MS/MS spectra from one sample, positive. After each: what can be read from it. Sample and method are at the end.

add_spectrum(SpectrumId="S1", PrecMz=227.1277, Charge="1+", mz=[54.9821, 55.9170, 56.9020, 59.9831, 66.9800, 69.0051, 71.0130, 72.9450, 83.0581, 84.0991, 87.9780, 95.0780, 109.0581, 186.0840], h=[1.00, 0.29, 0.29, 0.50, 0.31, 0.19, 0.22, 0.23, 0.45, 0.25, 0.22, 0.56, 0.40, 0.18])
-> The ion is C12H19O4+. A better scan would help confirm this. Some main peaks are unassigned, so the spectrum may be mixed. Elutes at 23.5 min.

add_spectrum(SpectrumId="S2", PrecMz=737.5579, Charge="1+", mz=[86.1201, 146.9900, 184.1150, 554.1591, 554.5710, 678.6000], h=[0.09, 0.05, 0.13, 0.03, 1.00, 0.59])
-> C40H79N2NaO6P+; most likely C40H79N2O6P as [M+Na]+. No structure assigned. A better scan would help confirm this. Estimated probability 0.91. Elutes at 23.5 min.

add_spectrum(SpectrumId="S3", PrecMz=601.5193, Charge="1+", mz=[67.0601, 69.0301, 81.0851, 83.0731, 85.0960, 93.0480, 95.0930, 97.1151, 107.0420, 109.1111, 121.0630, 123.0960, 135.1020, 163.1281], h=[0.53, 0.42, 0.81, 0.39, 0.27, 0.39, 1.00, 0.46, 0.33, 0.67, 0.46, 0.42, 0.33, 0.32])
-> Best ion formula, uncertain: C39H69O4+. Elutes at 23.5 min.

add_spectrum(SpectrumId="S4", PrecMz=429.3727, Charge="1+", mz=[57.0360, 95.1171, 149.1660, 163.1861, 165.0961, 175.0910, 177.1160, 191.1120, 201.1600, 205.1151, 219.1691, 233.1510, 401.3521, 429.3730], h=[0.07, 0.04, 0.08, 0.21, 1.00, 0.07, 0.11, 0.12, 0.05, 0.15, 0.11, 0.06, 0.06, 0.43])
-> Best ion formula, uncertain: C29H49O2+. Some main peaks are unassigned, so the spectrum may be mixed. Elutes at 23.5 min.

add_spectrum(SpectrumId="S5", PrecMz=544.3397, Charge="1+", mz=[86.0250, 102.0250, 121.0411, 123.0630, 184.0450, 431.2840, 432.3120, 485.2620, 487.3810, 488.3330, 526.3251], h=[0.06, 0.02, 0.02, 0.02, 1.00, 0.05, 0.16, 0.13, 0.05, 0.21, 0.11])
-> Best ion formula, uncertain: C28H51NO7P+. A better scan would help confirm this. Elutes at 23.5 min.

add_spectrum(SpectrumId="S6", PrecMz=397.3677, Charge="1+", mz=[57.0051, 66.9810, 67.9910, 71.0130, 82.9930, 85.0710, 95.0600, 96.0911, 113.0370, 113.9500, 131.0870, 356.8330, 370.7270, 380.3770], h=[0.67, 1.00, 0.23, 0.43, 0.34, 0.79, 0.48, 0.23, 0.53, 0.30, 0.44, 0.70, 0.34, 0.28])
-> No confident formula. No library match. Elutes at 23.4 min.

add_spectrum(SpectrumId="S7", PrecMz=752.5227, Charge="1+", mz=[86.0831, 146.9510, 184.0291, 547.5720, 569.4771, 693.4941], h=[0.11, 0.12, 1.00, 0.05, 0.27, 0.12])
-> C40H76NNaO8P+; most likely C40H76NO8P as [M+Na]+. No structure assigned. This ion alone may not settle the call. Estimated probability 0.78. Elutes at 23.5 min.

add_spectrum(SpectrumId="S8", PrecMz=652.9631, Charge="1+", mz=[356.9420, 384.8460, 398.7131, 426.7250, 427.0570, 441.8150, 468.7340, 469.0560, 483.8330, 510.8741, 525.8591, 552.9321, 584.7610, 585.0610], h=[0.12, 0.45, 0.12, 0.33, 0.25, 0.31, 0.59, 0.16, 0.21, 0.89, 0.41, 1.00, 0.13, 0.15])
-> Reads as inorganic or metal-containing ion. Estimated probability 0.65. Elutes at 23.4 min.

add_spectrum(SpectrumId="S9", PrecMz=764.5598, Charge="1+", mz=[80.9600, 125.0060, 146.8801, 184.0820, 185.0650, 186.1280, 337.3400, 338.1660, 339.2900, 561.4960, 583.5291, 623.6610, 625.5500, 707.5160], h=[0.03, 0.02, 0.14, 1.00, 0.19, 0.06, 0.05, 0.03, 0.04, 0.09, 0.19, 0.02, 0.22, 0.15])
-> Best ion formula, uncertain: C44H79NO7P+. A better scan would help confirm this. Elutes at 23.5 min.

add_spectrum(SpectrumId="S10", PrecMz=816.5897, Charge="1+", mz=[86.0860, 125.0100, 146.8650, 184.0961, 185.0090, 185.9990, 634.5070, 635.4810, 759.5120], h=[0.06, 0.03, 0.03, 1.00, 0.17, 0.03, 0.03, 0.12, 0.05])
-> Best ion formula, uncertain: C48H83NO7P+. A better scan would help confirm this. Estimated probability 0.73. Elutes at 23.5 min.
Assigned peaks: 184.0961: C9H14NO3+ | 635.4810: C45H63O2+

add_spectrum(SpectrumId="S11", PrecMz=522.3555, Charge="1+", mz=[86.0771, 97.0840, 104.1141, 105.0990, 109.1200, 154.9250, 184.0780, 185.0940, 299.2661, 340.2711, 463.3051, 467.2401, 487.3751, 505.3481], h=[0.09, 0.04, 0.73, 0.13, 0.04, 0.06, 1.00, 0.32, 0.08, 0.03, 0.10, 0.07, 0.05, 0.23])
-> Best ion formula, uncertain: C26H53NO7P+. Some main peaks are unassigned, so the spectrum may be mixed. Elutes at 23.4 min.

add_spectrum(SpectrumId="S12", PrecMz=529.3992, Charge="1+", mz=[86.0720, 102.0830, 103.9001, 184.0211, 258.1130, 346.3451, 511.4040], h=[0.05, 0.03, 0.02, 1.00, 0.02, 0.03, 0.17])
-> Best ion formula, uncertain: C32H53N2O4+. A better scan would help confirm this. Some main peaks are unassigned, so the spectrum may be mixed. Elutes at 23.5 min.

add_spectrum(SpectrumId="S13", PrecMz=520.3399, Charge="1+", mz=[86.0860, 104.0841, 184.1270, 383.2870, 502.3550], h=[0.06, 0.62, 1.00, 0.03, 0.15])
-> The ion is C26H51NO7P+. A better scan would help confirm this. Some main peaks are unassigned, so the spectrum may be mixed. Elutes at 23.5 min.

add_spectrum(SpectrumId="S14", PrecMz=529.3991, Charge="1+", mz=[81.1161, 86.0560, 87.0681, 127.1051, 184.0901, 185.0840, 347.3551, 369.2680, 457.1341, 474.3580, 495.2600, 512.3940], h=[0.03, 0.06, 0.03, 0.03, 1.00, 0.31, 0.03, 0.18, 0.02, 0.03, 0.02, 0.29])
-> Best ion formula, uncertain: C32H53N2O4+. A better scan would help confirm this. Elutes at 23.5 min.

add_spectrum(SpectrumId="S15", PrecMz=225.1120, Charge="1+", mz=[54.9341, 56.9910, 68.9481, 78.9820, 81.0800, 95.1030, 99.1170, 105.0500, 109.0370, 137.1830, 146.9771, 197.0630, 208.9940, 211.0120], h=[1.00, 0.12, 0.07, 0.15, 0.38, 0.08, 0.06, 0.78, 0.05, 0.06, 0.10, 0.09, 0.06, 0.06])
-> The ion is C12H17O4+. A better scan would help confirm this. Elutes at 23.5 min.

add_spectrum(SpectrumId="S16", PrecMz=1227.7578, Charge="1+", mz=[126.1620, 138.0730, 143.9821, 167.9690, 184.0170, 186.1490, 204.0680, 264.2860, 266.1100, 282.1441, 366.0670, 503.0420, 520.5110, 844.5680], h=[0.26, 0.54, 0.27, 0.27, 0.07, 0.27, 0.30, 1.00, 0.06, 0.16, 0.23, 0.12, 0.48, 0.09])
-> Best ion formula, uncertain: C60H111N2O23+. Some main peaks are unassigned, so the spectrum may be mixed. Elutes at 23.5 min.

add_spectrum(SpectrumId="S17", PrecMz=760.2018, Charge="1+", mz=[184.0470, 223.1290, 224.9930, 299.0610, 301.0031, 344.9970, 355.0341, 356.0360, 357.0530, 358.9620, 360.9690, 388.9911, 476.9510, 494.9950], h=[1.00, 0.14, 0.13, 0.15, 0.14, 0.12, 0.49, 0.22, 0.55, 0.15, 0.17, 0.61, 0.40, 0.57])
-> Reads as siloxane background ion. A better scan would help confirm this. Estimated probability 0.93. Elutes at 23.5 min.

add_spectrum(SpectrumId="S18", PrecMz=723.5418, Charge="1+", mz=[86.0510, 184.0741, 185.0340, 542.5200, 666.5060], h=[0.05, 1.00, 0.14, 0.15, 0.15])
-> The ion is C39H77N2NaO6P+. Likely class: Sphingolipids. A better scan would help confirm this. Estimated probability 0.95. Elutes at 23.5 min.

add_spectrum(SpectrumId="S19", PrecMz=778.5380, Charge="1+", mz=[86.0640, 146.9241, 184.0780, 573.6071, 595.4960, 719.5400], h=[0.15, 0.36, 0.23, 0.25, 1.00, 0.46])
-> C44H77NO8P+; most likely C44H76NO8P as [M+H]+. No structure assigned. Elutes at 23.5 min.

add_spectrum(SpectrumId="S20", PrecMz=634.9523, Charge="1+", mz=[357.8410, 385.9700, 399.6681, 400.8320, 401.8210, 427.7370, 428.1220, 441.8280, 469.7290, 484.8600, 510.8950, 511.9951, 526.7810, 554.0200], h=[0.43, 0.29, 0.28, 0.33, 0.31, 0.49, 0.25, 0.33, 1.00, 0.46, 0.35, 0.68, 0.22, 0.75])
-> Reads as inorganic or metal-containing ion. Estimated probability 0.65. Elutes at 23.5 min.

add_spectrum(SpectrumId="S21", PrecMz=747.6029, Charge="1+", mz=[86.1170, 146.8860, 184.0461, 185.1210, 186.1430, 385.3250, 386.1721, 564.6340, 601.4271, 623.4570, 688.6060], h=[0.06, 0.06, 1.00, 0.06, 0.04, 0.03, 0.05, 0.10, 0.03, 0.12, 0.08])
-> Best ion formula, uncertain: C41H84N2O7P+. A better scan would help confirm this. Elutes at 23.5 min.

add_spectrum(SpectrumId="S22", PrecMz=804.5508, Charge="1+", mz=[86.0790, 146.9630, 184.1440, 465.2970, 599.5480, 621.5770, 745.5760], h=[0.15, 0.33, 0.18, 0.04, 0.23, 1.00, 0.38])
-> Best ion formula, uncertain: C44H80NNaO8P+. Elutes at 23.5 min.

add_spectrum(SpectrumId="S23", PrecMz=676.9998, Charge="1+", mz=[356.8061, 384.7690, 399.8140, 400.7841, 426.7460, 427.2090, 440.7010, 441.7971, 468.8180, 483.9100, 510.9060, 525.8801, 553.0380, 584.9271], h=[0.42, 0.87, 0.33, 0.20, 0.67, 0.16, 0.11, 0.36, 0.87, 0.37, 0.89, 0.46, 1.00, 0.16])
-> Reads as inorganic or metal-containing ion. Estimated probability 0.65. Elutes at 23.5 min.

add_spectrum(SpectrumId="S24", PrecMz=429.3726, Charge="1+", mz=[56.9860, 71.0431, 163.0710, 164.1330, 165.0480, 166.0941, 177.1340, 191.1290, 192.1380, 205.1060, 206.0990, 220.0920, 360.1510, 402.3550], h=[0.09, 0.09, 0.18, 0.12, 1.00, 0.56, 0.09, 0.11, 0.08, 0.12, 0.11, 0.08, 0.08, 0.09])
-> The ion is C29H49O2+. A better scan would help confirm this. Some main peaks are unassigned, so the spectrum may be mixed. Elutes at 23.5 min.

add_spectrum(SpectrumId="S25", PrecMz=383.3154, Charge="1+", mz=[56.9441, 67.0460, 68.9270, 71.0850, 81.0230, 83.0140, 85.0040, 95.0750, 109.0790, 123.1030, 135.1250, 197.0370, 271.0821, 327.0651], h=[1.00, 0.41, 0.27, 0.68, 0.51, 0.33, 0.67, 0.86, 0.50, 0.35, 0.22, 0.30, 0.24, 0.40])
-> Best ion formula, uncertain: C23H43O4+. Elutes at 23.5 min.

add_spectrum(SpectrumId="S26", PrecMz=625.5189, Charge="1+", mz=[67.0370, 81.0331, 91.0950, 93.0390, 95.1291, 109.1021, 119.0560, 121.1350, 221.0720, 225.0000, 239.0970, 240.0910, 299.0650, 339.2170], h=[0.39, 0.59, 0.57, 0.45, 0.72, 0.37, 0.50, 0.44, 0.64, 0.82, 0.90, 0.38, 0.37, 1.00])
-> Best ion formula, uncertain: C41H69O4+. A better scan would help confirm this. Some main peaks are unassigned, so the spectrum may be mixed. Elutes at 23.4 min.

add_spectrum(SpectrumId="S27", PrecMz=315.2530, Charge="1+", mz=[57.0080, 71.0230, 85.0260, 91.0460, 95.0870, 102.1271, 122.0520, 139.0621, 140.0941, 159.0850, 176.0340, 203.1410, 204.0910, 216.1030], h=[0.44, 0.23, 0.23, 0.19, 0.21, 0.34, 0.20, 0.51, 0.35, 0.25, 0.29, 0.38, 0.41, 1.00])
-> Best ion formula, uncertain: C18H35O4+. Some main peaks are unassigned, so the spectrum may be mixed. Elutes at 23.4 min.

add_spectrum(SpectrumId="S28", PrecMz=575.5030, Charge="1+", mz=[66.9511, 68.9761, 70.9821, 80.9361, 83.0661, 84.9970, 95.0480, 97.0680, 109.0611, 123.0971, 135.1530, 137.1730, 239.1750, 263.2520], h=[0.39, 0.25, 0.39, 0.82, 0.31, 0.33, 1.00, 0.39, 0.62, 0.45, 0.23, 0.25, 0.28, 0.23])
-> The ion is C37H67O4+. A better scan would help confirm this. Elutes at 23.5 min.

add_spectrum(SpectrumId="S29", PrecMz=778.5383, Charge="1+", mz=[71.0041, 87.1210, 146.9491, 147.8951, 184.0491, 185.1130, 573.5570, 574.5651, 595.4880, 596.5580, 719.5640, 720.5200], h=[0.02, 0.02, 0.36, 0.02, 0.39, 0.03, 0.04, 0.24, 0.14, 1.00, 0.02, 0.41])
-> Best ion formula, uncertain: C44H77NO8P+. Elutes at 23.5 min.

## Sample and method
Source: Homo sapiens
Instrument: Orbitrap Eclipse
Run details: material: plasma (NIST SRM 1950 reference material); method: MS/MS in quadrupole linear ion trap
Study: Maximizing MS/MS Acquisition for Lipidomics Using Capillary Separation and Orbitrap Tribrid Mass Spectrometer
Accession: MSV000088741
